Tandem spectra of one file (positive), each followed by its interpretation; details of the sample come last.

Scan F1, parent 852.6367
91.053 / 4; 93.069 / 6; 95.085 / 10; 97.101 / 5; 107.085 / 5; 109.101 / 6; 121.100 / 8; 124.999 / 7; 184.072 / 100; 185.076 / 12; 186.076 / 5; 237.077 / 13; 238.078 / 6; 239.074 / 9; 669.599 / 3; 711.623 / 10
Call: Ion formula probably C49H91NO8P+. Estimated probability 0.74. RT 3773 s.
Annotated peaks: 711.623 C47H83O4+; 237.077 C15H11NO2+•; 184.072 C5H15NO4P+; 124.999 C2H6O4P+; 121.100 C9H13+; 109.101 C8H13+; 107.085 C8H11+; 97.101 C7H13+; 95.085 C7H11+; 93.069 C7H9+

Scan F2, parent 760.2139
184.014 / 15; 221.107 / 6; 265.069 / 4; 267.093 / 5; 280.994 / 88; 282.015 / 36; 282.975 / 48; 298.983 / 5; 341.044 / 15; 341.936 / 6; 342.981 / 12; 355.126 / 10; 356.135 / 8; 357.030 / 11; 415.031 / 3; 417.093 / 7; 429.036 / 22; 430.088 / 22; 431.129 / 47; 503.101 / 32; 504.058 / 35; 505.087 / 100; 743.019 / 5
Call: Reads as siloxane background ion. This scan alone may not settle the call. Estimated probability 0.93. RT 3769 s.

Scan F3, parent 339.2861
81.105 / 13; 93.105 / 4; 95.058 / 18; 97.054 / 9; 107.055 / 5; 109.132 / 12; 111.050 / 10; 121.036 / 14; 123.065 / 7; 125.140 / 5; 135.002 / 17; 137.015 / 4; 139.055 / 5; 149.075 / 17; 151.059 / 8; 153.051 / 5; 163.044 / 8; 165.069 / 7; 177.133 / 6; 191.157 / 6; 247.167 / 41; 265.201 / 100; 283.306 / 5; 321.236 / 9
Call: Composition C21H39O3+; not identified further. This scan alone may not settle the call. Some main peaks are unassigned, so the spectrum may be mixed. RT 3772 s.

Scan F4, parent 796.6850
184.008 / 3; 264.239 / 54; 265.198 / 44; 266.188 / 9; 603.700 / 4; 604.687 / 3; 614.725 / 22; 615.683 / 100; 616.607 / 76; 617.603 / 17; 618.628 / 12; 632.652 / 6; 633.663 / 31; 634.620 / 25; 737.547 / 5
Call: Ion formula probably C48H92NO7+. The selected precursor is its M+2 isotope peak. RT 3773 s.

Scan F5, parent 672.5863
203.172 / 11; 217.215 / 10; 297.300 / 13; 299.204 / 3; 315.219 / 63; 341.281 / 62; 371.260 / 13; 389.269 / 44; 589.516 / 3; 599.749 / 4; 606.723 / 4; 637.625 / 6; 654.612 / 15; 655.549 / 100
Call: Ion formula probably C43H78NO4+. RT 3770 s.

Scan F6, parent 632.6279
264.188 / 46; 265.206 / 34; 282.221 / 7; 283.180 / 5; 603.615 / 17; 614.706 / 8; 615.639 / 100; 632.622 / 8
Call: Composition C42H82NO2+; not identified further. This scan alone may not settle the call. Some main peaks are unassigned, so the spectrum may be mixed. RT 3775 s.

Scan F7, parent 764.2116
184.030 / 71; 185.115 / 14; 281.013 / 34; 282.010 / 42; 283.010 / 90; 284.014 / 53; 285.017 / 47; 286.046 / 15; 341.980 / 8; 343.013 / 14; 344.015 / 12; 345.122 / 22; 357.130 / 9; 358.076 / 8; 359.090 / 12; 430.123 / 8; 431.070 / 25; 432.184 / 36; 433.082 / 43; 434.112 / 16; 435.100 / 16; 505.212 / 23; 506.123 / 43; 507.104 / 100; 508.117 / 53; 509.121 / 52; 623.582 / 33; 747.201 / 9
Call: Ion formula probably C38H38NO16+. Estimated probability 0.55. RT 3762 s.
Annotated peaks: 509.121 C30H21O8+; 508.117 C23H24O13+•; 507.104 C30H19O8+; 506.123 C20H26O15+•; 434.112 C13H24NO15+; 433.082 C16H19NO13+•; 359.090 C22H15O5+; 357.130 C20H21O6+; 343.013 C9H11O14+; 286.046 C15H10O6+•; 284.014 C11H8O9+•; 185.115 C10H17O3+

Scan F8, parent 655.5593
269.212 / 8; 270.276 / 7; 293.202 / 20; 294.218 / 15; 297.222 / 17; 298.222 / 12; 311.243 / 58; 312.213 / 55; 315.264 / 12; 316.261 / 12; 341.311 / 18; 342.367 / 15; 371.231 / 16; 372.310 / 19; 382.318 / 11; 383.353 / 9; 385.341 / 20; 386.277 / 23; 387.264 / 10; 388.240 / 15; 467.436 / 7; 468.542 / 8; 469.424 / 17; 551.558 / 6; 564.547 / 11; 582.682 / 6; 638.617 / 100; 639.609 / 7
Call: Ion formula probably C43H75O4+. This ion alone may not settle the call. Some main peaks are unassigned, so the spectrum may be mixed. RT 3768 s.

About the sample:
Source: Mus musculus
Method: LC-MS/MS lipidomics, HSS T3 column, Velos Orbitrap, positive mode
Strain: C57BL/6J
Material: lung
Title: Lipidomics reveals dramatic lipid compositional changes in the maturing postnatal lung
